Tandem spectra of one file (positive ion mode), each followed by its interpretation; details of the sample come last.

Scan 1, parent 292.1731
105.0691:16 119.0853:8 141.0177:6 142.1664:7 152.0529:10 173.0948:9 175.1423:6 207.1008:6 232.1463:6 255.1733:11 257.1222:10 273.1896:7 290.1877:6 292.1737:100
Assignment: Fragments with one fitting formula: 119.0853 C9H11+, 105.0691 C8H9+. RT 177 s.

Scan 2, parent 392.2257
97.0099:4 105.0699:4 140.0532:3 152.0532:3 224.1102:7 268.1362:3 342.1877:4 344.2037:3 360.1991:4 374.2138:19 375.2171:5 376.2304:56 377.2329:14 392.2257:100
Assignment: Best ion formula, uncertain: C22H34NO3S+. RT 180 s.

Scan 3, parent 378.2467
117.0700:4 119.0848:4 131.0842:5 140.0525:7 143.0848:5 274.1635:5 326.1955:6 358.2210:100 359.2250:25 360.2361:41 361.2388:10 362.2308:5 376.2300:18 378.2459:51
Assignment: Mass differences fit H2O to 360.2361. Candidate ion formulas, none certain: C22H36NO2S+ (score 0.87, explains 78%). The first would be C22H35NO2S as [M+H]+. Under C22H36NO2S+: fragment formulas: 360.2361 C22H34NOS+, 326.1955 C21H28NS+, 274.1635 C17H24NS+, 143.0848 C11H11+, 140.0525 C7H10NS+, 119.0848 C9H11+. RT 195 s.

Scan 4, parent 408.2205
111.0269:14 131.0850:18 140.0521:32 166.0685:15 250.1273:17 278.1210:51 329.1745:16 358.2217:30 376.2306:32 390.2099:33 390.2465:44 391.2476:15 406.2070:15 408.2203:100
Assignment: Mass differences fit H2O to 390.2099. Fragments with one fitting formula: 131.0850 C10H11+. RT 183 s.

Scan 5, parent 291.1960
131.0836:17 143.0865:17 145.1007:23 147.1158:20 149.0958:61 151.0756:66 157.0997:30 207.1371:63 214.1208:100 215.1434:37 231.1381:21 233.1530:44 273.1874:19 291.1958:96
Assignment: C18H27O3+; most likely C18H26O3 as [M+H]+. No structure assigned. RT 196 s.
Peak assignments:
  143.0865: C11H11+
  145.1007: C11H13+
  147.1158: C11H15+
  149.0958: C10H13O+
  151.0756: C9H11O2+
  207.1371: C13H19O2+ (C5H8O lost)
  215.1434: C15H19O+ (C3H8O2 lost)
  231.1381: C15H19O2+ (C3H8O lost)
  233.1530: C15H21O2+ (C3H6O lost)
  291.1958: C18H27O3+ precursor

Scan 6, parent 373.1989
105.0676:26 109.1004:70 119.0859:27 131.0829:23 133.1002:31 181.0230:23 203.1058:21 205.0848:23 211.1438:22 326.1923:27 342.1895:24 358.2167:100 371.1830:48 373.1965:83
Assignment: Best ion formula, uncertain: C20H30NaO5+. RT 206 s.

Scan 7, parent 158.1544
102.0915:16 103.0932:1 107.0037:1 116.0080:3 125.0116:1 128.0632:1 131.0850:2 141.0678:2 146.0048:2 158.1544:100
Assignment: C9H20NO+; most likely C9H19NO as [M+H]+. No structure assigned. This scan alone may not settle the call. RT 197 s.
Peak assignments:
  102.0915: C5H12NO+ (C4H8 lost)
  158.1544: C9H20NO+ precursor

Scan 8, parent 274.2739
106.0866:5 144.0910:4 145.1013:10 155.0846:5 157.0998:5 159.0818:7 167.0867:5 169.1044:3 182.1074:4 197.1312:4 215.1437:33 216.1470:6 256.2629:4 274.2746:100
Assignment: Best ion formula, uncertain: C16H36NO2+. RT 196 s.

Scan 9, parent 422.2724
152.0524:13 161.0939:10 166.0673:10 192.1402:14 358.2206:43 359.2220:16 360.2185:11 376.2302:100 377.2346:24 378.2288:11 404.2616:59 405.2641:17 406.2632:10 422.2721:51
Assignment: Mass differences fit H2O to 404.2616, C2H6O to 376.2302. RT 191 s.

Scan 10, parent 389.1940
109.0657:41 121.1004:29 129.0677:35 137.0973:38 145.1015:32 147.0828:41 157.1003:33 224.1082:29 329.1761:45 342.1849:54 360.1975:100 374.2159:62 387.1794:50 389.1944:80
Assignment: Best ion formula, uncertain: C20H30NaO6+. This scan alone may not settle the call. RT 177 s.

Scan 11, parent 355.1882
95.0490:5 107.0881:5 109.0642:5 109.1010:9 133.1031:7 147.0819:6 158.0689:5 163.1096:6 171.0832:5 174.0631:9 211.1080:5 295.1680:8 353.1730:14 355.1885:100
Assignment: Best ion formula, uncertain: C20H28NaO4+. RT 221 s.

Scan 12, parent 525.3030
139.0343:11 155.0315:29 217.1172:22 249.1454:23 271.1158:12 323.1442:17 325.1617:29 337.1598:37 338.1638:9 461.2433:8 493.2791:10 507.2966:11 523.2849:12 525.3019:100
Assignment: No annotation. RT 207 s.

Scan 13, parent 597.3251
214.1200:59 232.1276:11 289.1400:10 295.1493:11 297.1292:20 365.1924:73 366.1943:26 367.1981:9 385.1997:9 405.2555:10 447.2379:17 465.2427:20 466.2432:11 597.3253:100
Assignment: Unknown. RT 192 s.

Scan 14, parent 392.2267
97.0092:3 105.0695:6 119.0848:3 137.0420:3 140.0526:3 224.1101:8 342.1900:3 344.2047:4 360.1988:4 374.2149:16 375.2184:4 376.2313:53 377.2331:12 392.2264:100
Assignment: Best ion formula, uncertain: C22H34NO3S+. RT 181 s.

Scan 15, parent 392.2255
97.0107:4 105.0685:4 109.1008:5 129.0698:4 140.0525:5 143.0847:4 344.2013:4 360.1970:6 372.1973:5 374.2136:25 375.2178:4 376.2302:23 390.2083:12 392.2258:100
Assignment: Best ion formula, uncertain: C22H34NO3S+. RT 186 s.
Peak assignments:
  97.0107: C5H5S+
  109.1008: C8H13+
  129.0698: C10H9+
  140.0525: C7H10NS+
  143.0847: C11H11+
  360.1970: C21H30NO2S+ (CH4O lost)
  374.2136: C22H32NO2S+ (H2O lost)
  392.2258: C22H34NO3S+ precursor

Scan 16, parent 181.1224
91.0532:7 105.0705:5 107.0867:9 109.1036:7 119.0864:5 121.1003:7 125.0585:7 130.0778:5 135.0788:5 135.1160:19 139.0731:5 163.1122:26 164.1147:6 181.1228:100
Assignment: Likely Dihydroactinidiolide, CC1(C)CCCC2(C)OC(=O)C=C12 (C11H16O2, [M+H]+). Class: Benzofurans. RT 194 s.
Possible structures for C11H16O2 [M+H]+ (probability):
  Dihydroactinidiolide, CC1(C)CCCC2(C)OC(=O)C=C12, p=80%
  something else, p=20%
Peak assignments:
  91.0532: C7H7+ (C4H10O2 lost)
  105.0705: C8H9+ (C3H8O2 lost)
  119.0864: C9H11+ (C2H6O2 lost)
  121.1003: C9H13+ (C2H4O2 lost)
  130.0778: C10H10+•
  135.1160: C10H15+ (CH2O2 lost)
  163.1122: C11H15O+ (H2O lost)
  181.1228: C11H17O2+ precursor

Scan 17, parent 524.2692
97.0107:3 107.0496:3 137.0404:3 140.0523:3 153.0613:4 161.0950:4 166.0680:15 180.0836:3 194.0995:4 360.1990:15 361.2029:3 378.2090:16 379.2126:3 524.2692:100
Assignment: C27H42NO7S+; most likely C27H41NO7S as [M+H]+. No structure assigned. RT 181 s.
Peak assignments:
  97.0107: C5H5S+
  107.0496: C7H7O+
  140.0523: C7H10NS+
  153.0613: C8H11NS+•
  161.0950: C11H13O+
  166.0680: C9H12NS+
  180.0836: C10H14NS+
  194.0995: C11H16NS+
  378.2090: C21H32NO3S+
  524.2692: C27H42NO7S+ precursor

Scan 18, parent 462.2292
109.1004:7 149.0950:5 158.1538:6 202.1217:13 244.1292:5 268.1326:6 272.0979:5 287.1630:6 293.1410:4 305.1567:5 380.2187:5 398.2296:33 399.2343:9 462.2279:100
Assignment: Best ion formula, uncertain: C23H37NNaO5S+. RT 198 s.
Possible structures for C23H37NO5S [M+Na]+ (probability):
  LTE4, CCCCCC=CCC=CC=CC=CC(SCC(N)C(=O)O)C(O)CCCC(=O)O, p=26%
  something else, p=74%
Peak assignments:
  109.1004: C8H13+
  149.0950: C10H13O+
  158.1538: C9H20NO+
  202.1217: C13H16NO+
  244.1292: C13H19NNaO2+
  268.1326: C12H23NNaO2S+
  293.1410: C13H25O5S+
  305.1567: C18H25O2S+
  398.2296: C22H33NNaO4+ (CH4OS lost)
  462.2279: C23H37NNaO5S+ precursor

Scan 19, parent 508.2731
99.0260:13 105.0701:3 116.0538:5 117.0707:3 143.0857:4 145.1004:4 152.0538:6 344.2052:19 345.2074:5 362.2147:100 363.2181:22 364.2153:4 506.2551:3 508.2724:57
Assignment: C27H42NO6S+; most likely C27H41NO6S as [M+H]+. No structure assigned. RT 185 s.
Peak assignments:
  99.0260: C5H7S+
  116.0538: C5H10NS+
  143.0857: C11H11+
  145.1004: C11H13+
  152.0538: C8H10NS+
  362.2147: C21H32NO2S+
  508.2724: C27H42NO6S+ precursor

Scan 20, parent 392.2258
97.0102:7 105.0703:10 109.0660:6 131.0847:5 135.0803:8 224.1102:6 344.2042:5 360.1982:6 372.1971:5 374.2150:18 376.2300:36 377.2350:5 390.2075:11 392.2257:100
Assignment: Best ion formula, uncertain: C22H34NO3S+. RT 184 s.
Peak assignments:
  97.0102: C5H5S+
  105.0703: C8H9+
  131.0847: C10H11+
  135.0803: C9H11O+
  224.1102: C12H18NOS+
  344.2042: C21H30NOS+ (CH4O2 lost)
  360.1982: C21H30NO2S+ (CH4O lost)
  374.2150: C22H32NO2S+ (H2O lost)
  392.2257: C22H34NO3S+ precursor

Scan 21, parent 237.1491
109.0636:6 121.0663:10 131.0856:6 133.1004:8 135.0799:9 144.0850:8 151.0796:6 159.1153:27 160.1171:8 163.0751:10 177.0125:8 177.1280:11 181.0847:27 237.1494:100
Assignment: Composition C14H21O3+; not identified further. RT 182 s.

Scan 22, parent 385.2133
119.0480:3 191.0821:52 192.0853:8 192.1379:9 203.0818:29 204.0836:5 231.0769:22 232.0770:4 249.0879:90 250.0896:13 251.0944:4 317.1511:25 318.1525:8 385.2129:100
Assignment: Best ion formula, uncertain: C22H29N2O4+. RT 191 s.
Peak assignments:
  191.0821: C10H11N2O2+
  192.1379: C12H18NO+
  203.0818: C11H11N2O2+
  231.0769: C12H11N2O3+
  249.0879: C12H13N2O4+
  317.1511: C17H21N2O4+ (C5H8 lost)
  385.2129: C22H29N2O4+ precursor

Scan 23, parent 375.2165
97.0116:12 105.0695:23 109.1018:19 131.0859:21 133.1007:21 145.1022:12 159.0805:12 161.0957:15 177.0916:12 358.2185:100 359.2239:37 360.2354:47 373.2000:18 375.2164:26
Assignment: Best ion formula, uncertain: C22H31O5+. RT 200 s.

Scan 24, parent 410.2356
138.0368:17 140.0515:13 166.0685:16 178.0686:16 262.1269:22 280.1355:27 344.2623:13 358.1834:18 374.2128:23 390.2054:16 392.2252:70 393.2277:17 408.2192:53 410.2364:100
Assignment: Best ion formula, uncertain: C22H36NO4S+. RT 177 s.
Peak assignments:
  138.0368: C7H8NS+
  166.0685: C9H12NS+
  178.0686: C10H12NS+
  262.1269: C15H20NOS+
  280.1355: C15H22NO2S+
  358.1834: C21H28NO2S+ (CH8O2 lost)
  374.2128: C22H32NO2S+ (2 H2O lost)
  392.2252: C22H34NO3S+ (H2O lost)
  410.2364: C22H36NO4S+ precursor

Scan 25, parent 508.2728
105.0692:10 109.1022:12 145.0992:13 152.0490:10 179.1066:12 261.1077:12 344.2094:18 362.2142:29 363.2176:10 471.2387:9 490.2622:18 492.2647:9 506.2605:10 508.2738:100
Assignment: Best ion formula, uncertain: C27H42NO6S+. This scan alone may not settle the call. RT 177 s.
Peak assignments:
  105.0692: C8H9+
  109.1022: C8H13+
  152.0490: C11H6N+
  179.1066: C11H15O2+
  362.2142: C21H32NO2S+
  490.2622: C27H40NO5S+ (H2O lost)
  508.2738: C27H42NO6S+ precursor

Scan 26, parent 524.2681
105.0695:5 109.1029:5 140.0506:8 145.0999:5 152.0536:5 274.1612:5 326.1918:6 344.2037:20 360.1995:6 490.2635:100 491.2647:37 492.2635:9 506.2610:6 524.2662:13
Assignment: Best ion formula, uncertain: C27H42NO7S+. This scan alone may not settle the call. RT 176 s.

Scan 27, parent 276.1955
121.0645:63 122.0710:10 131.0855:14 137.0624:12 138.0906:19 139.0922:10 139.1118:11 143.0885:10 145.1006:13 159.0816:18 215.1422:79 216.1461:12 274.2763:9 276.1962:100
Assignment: Candidate ion formulas, none certain: C17H26NO2+ (score 0.57, explains 50%). The first would be C17H25NO2 as [M+H]+. Under C17H26NO2+: assigned ions: 215.1422 C15H19O+, 145.1006 C11H13+, 139.1118 C9H15O+, 138.0906 C8H12NO+, 131.0855 C10H11+, 121.0645 C8H9O+. RT 207 s.

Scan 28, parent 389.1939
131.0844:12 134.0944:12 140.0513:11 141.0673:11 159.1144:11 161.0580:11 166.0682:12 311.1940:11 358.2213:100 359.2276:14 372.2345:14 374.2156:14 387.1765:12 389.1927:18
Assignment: Best ion formula, uncertain: C20H30NaO6+. Much of the strong signal is not assigned to this ion. RT 200 s.

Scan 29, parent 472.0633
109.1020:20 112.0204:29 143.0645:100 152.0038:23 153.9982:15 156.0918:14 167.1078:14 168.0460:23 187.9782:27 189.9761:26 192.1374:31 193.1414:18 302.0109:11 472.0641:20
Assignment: Fragments with one fitting formula: 109.1020 C8H13+. RT 194 s.

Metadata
Source: Cyanobacteria
MS platform: maXis
Study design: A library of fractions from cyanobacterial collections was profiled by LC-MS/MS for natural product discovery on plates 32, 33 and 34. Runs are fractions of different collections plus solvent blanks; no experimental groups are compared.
Study: Cyanobacteria Plate 32 33 34
Keywords: cyanobacterial extracts
